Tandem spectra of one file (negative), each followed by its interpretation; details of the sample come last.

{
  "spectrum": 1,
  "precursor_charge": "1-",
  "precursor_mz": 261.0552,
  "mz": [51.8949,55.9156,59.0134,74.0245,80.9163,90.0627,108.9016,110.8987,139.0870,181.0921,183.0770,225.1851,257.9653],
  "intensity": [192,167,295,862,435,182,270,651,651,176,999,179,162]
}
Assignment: C9H13N2O5S-; most likely C9H14N2O5S as [M-H]-. No structure assigned. A better scan would help confirm this. Estimated probability 0.92. RT = 322 s Energy setting: 35.
Peak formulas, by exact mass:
- m/z 183.0770 C8H11N2O3-
- m/z 139.0870 C7H11N2O-
- m/z 74.0245 C2H4NO2-
- m/z 59.0134 C2H3O2-
Ranked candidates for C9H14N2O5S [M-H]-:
- O=C(O)CNC(=O)C1CCSCC(C(=O)O)N1 (in silico) 0.12
- 2-(1,3-thiazolidine-4-carbonylamino)pentanedioic acid, O=C(O)CCC(NC(=O)C1CSCN1)C(=O)O 0.03
- not listed 0.85

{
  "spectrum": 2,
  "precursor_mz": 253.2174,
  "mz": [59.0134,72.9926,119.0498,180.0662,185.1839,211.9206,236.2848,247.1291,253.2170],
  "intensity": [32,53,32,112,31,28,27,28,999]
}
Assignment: Tentative composition C16H29O2-. A better scan would help confirm this. RT = 326 s Energy setting: 35.

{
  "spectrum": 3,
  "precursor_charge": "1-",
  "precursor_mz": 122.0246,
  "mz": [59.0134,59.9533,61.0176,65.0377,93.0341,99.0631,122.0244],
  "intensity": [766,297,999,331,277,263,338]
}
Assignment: Tentative composition C6H4NO2-. A better scan would help confirm this. RT = 322 s Energy setting: 35.

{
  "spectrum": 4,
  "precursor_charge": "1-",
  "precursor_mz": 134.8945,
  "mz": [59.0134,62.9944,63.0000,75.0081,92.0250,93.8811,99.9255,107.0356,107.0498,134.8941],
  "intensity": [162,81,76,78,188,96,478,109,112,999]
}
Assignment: Not annotated. RT = 325 s Energy setting: 35.

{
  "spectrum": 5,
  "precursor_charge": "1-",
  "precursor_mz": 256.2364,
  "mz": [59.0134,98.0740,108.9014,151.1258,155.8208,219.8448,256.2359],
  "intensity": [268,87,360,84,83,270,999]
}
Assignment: The ion is C16H31O2-. What was isolated is the M+1 isotope of that ion. The spectrum may be mixed. RT = 326 s Energy setting: 35.

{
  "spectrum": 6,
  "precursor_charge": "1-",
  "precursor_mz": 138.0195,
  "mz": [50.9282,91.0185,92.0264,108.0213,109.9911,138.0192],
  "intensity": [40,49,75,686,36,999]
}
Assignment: C6H4NO3-; most likely C6H5NO3 as [M-H]-. No structure assigned. RT = 325 s Energy setting: 35.

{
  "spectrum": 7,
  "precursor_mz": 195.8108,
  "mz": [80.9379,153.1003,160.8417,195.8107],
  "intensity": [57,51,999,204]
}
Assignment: Likely inorganic or metal-containing ion. A better scan would help confirm this. Estimated probability 0.78. RT = 323 s Energy setting: 35.

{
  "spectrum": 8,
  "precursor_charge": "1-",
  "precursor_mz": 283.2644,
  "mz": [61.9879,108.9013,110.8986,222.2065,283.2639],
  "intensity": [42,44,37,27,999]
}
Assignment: Tentative composition C18H35O2-. RT = 325 s Energy setting: 35.

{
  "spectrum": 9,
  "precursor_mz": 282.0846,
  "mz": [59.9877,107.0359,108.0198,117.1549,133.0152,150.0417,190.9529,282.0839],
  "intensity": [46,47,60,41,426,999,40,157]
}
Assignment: Likely Guanosine, Nc1nc2c(ncn2C2OC(CO)C(O)C2O)c(=O)[nH]1 (C10H13N5O5, [M-H]-). Likely class: Purine nucleosides. Estimated probability 0.81. RT = 322 s Energy setting: 35.
Peak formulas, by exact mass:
- m/z 282.0839 precursor
- m/z 150.0417 C5H4N5O- (*n1cnc2c(=O)[nH]c(N)nc21)
- m/z 108.0198 C4H2N3O-
- m/z 107.0359 C4H3N4-
Ranked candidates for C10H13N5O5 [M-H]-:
- Guanosine, Nc1nc2c(ncn2C2OC(CO)C(O)C2O)c(=O)[nH]1 0.81
- not listed 0.19

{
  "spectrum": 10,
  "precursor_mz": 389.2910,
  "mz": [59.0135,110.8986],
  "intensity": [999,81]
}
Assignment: The ion is C21H41O6-. A better scan would help confirm this. Estimated probability 0.94. RT = 323 s Energy setting: 35.
Peak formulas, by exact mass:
- m/z 59.0135 C2H3O2-

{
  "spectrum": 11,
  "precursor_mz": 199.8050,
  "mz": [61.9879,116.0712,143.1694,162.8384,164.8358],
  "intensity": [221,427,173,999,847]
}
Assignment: Likely inorganic or metal-containing ion. A better scan would help confirm this. Estimated probability 0.78. RT = 324 s Energy setting: 35.

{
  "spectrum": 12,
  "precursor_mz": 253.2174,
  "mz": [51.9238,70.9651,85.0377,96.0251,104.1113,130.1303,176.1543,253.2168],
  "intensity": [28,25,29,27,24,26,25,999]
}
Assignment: Tentative composition C16H29O2-. RT = 321 s Energy setting: 35.

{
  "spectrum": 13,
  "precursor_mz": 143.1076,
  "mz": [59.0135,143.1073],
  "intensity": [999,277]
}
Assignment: C8H15O2-; most likely C8H16O2 as [M-H]-. No structure assigned. Estimated probability 0.74. RT = 321 s Energy setting: 35.
Peak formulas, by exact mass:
- m/z 143.1073 precursor
- m/z 59.0135 C2H3O2-
Ranked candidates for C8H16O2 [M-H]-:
- Hexyl acetate, CCCCCCOC(C)=O 0.25
- not listed 0.75

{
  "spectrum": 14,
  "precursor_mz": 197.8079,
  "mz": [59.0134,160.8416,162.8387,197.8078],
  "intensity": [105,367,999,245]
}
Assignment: Likely inorganic or metal-containing ion. Estimated probability 0.80. RT = 322 s Energy setting: 35.

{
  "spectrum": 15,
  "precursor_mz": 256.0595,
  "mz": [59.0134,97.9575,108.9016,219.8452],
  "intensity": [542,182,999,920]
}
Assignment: Likely inorganic or metal-containing ion. Estimated probability 0.80. The spectrum may be mixed. RT = 324 s Energy setting: 35.

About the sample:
Source: Vibrio cholerae
MS platform: Thermo Fusion Orbitrap
Material: bacterial cells
Strain: N16961 background
Method: hilic neg
This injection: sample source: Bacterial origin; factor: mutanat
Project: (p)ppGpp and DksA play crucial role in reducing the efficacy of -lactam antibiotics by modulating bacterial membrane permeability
